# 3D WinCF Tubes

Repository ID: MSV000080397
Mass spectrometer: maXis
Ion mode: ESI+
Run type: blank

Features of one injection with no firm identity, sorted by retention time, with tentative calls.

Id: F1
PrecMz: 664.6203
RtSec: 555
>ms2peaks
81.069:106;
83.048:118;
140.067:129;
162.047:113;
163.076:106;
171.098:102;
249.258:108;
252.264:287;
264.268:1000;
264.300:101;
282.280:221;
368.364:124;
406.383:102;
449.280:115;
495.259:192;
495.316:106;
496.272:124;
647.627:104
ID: Probably Cer 42:2;O3, C42H81NO4, as [M+H]+. Estimated probability 0.74.
Annotated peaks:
81.069 C6H9+
83.048 C5H7O+
249.258 C18H33+
264.268 C18H34N+
282.280 C18H36NO+

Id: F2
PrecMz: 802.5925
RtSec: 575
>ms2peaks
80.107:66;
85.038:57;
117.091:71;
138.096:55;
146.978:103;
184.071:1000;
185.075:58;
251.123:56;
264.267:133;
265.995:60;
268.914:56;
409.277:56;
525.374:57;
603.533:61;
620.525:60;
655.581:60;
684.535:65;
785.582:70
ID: Tentatively the lipid PC 36:2;O (C44H84NO9P, [M+H]+). Estimated probability 0.57.
Annotated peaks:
117.091 C6H13O2+
264.267 C18H34N+
603.533 C39H71O4+ loss of C5H14NO5P

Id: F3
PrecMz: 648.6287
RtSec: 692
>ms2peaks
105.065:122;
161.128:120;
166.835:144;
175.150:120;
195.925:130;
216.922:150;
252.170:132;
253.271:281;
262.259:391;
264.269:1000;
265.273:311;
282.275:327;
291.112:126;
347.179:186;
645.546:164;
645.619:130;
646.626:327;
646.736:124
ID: Probably Cer 42:2;O2, C42H81NO3, as [M+H]+. Much of the strong signal is not assigned to this ion.
